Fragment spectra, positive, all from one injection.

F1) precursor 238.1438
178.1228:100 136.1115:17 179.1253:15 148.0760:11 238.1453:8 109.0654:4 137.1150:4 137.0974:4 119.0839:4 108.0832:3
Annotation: C13H20NO3+; most likely C13H19NO3 as [M+H]+. No structure assigned. Observed at 433 s.
Annotated peaks: 238.1453: C13H20NO3+ (precursor) | 178.1228: C11H16NO+ (C2H4O2 lost) | 148.0760: C9H10NO+ (C4H10O2 lost) | 136.1115: C9H14N+ | 109.0654: C7H9O+

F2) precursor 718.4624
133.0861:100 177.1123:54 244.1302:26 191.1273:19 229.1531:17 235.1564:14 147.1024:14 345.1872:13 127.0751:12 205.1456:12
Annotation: By mass alone: 133.0861 C6H13O3+, 127.0751 C7H11O2+. Often a marker: 133.0861 (polyethylene glycol unit); isomers are possible. Observed at 438 s.

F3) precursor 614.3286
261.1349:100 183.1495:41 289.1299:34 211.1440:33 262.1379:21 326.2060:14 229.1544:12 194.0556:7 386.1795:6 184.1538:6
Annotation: Ion formula probably C30H44N7O7+. Observed at 373 s.
Annotated peaks: 386.1795: C14H24N7O6+ | 289.1299: C14H17N4O3+ | 261.1349: C13H17N4O2+ | 229.1544: C11H21N2O3+ | 211.1440: C11H19N2O2+ | 194.0556: C8H8N3O3+ | 183.1495: C10H19N2O+

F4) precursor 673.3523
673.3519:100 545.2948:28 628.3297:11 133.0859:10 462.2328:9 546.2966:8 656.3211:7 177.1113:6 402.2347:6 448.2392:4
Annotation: C31H50N6NaO9+; most likely C31H50N6O9 as [M+Na]+. No structure assigned. Observed at 416 s.
Annotated peaks: 673.3519: C31H50N6NaO9+ (precursor) | 462.2328: C20H33N5NaO6+ | 448.2392: C16H35N5NaO8+ | 402.2347: C17H32N5O6+

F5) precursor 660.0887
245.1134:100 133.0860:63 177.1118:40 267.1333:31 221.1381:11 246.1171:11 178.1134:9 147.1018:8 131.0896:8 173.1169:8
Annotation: By mass alone: 147.1018 C7H15O3+, 133.0860 C6H13O3+. Often a marker: 133.0860 (polyethylene glycol unit); isomers are possible. Observed at 414 s.

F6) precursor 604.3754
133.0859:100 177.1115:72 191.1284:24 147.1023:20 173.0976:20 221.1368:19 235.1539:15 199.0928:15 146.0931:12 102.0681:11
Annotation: By mass alone: 147.1023 C7H15O3+, 133.0859 C6H13O3+. Often a marker: 133.0859 (polyethylene glycol unit); isomers are possible. Observed at 407 s.

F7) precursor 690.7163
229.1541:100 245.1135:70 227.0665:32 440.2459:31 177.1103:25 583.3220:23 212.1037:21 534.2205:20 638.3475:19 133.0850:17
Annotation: Unassigned. Observed at 389 s.

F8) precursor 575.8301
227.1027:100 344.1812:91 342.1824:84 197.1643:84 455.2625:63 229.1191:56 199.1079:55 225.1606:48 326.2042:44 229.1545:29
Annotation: Not annotated. Observed at 370 s.

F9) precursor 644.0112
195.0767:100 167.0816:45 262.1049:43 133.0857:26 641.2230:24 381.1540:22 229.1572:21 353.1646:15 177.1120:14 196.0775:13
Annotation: By mass alone: 167.0816 C8H11N2O2+, 133.0857 C6H13O3+. Often a marker: 133.0857 (polyethylene glycol unit); isomers are possible. Observed at 381 s.

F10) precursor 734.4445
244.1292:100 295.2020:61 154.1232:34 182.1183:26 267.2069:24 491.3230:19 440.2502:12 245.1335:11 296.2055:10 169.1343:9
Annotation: C36H60N7O9+; most likely C36H59N7O9 as [M+H]+. No structure assigned. Observed at 397 s.
Annotated peaks: 440.2502: C20H34N5O6+ | 295.2020: C16H27N2O3+ | 267.2069: C15H27N2O2+ | 244.1292: C10H18N3O4+ | 182.1183: C10H16NO2+ | 169.1343: C9H17N2O+ | 154.1232: C9H16NO+

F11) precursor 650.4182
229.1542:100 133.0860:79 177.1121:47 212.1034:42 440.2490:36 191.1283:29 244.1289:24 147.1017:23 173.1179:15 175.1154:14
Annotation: By mass alone: 173.1179 C9H17O3+, 147.1017 C7H15O3+, 133.0860 C6H13O3+. Often a marker: 133.0860 (polyethylene glycol unit); isomers are possible. Observed at 421 s.

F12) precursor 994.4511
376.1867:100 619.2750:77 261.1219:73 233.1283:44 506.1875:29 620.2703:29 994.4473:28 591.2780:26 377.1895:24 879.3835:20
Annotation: Ion formula probably C47H64N9O15+. Observed at 376 s.
Annotated peaks: 994.4473: C47H64N9O15+ (precursor) | 879.3835: C46H53N7O11+• | 376.1867: C19H26N3O5+ | 261.1219: C10H13N8O+ | 233.1283: C13H17N2O2+

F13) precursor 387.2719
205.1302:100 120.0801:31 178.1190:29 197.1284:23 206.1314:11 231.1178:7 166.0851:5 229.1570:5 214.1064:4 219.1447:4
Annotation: Ion formula C20H36N4NaO2+; adduct and structure open. This scan alone may not settle the call. Observed at 366 s.

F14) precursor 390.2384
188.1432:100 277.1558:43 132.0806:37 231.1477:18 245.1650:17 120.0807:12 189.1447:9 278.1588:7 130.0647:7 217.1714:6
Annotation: Ion formula probably C21H32N3O4+. Observed at 397 s.
Annotated peaks: 277.1558: C15H21N2O3+ | 245.1650: C15H21N2O+ | 188.1432: C13H18N+ | 132.0806: C9H10N+ | 130.0647: C9H8N+ | 120.0807: C8H10N+

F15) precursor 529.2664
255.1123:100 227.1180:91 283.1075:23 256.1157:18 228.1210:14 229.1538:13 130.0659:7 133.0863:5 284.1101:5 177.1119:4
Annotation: Ion formula probably C27H37N4O7+. This ion alone may not settle the call. Observed at 392 s.
Annotated peaks: 283.1075: C16H15N2O3+ | 255.1123: C15H15N2O2+ | 227.1180: C14H15N2O+ | 130.0659: C9H8N+

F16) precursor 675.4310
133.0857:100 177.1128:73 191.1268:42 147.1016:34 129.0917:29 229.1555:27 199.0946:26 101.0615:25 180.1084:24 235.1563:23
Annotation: By mass alone: 147.1016 C7H15O3+, 133.0857 C6H13O3+, 129.0917 C7H13O2+. Often a marker: 133.0857 (polyethylene glycol unit); isomers are possible. Observed at 431 s.

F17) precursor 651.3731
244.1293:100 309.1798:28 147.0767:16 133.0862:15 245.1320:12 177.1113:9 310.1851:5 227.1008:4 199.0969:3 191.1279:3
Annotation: Ion formula probably C31H51N6O9+. This ion alone may not settle the call. Observed at 413 s.
Annotated peaks: 309.1798: C14H23N5O3+• | 244.1293: C10H18N3O4+ | 147.0767: C5H11N2O3+

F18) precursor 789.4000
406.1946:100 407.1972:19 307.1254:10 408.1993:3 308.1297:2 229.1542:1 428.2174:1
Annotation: Ion formula probably C36H58N6NaO12+. Observed at 387 s.
Annotated peaks: 307.1254: C10H19N4O7+

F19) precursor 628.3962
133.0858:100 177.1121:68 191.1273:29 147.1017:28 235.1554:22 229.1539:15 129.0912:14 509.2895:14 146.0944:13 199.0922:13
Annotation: By mass alone: 147.1017 C7H15O3+, 133.0858 C6H13O3+, 129.0912 C7H13O2+. Often a marker: 133.0858 (polyethylene glycol unit); isomers are possible. Observed at 423 s.

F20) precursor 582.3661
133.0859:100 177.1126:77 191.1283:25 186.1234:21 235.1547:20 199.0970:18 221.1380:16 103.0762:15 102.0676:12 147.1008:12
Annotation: By mass alone: 133.0859 C6H13O3+. Often a marker: 133.0859 (polyethylene glycol unit); isomers are possible. Observed at 409 s.

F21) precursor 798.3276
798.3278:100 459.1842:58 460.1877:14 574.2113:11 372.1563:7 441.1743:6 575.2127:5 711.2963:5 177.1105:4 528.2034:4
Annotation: C35H49N7NaO13+; most likely C35H49N7O13 as [M+Na]+. No structure assigned. This ion alone may not settle the call. Observed at 435 s.
Annotated peaks: 798.3278: C35H49N7NaO13+ (precursor) | 711.2963: C32H44N6NaO11+ (C3H5NO2 lost) | 528.2034: C18H31N7NaO10+

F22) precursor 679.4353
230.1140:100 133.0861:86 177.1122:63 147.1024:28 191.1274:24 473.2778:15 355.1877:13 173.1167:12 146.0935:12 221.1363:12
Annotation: By mass alone: 133.0861 C6H13O3+. Often a marker: 133.0861 (polyethylene glycol unit); isomers are possible. Observed at 420 s.

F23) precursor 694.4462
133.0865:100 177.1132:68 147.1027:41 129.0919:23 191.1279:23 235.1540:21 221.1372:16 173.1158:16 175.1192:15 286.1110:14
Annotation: By mass alone: 133.0865 C6H13O3+. Often a marker: 133.0865 (polyethylene glycol unit); isomers are possible. Observed at 420 s.

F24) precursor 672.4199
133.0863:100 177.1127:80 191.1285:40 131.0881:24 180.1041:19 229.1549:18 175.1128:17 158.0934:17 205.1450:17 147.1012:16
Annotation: By mass alone: 133.0863 C6H13O3+. Often a marker: 133.0863 (polyethylene glycol unit); isomers are possible. Observed at 421 s.

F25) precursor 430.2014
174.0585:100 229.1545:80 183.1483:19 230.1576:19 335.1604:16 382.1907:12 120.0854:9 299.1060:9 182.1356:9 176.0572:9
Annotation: Ion formula probably C19H32N3O6S+. Observed at 379 s.
Annotated peaks: 335.1604: C17H23N2O5+ (C2H9NOS lost) | 299.1060: C13H19N2O4S+ | 229.1545: C11H21N2O3+ | 174.0585: C7H12NO2S+

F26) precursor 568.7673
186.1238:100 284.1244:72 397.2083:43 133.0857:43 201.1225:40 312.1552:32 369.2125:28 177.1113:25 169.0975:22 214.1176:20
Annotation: By mass alone: 169.0975 C8H13N2O2+, 133.0857 C6H13O3+. Often a marker: 133.0857 (polyethylene glycol unit); isomers are possible. Observed at 406 s.

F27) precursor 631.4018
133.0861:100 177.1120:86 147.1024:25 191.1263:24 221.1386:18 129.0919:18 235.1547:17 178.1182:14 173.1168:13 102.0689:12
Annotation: By mass alone: 133.0861 C6H13O3+. Often a marker: 133.0861 (polyethylene glycol unit); isomers are possible. Observed at 413 s.

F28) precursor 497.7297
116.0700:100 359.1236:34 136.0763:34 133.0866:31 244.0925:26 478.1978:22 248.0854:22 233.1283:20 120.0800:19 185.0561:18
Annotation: By mass alone: 136.0763 C8H10NO+, 133.0866 C6H13O3+. Often a marker: 136.0763 (tyrosine immonium), 133.0866 (polyethylene glycol unit); isomers are possible. Observed at 407 s.

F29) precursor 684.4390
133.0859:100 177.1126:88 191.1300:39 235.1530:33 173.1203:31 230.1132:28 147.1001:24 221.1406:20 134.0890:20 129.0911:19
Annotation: By mass alone: 133.0859 C6H13O3+, 129.0911 C7H13O2+. Often a marker: 133.0859 (polyethylene glycol unit); isomers are possible. Observed at 432 s.

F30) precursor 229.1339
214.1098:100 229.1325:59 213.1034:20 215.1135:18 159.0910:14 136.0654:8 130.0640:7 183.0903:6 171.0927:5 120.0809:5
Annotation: Ion formula probably C14H17N2O+. The call may need more than this one scan. Observed at 408 s.
Candidates for C14H16N2O [M+H]+, with the chance of each: Aureusimine B, CC(C)c1ncc(Cc2ccccc2)[nH]c1=O (50%) | none of these (50%)
Annotated peaks: 229.1325: C14H17N2O+ (precursor) | 214.1098: C13H14N2O+• | 213.1034: C13H13N2O+ (CH4 lost) | 171.0927: C11H11N2+ (C3H6O lost) | 159.0910: C10H11N2+ (C4H6O lost) | 120.0809: C8H10N+

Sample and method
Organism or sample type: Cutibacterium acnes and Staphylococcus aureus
MS platform: maXis
Sample metadata: strain: KPA171202 and JE2; method: C18 reversed phase, maXis Q-TOF, ESI positive; extract: methanol-water (4:1); medium: BHI with XAD16; setting: anaerobic; treatment: coculture; material: culture XAD16 extract
Project: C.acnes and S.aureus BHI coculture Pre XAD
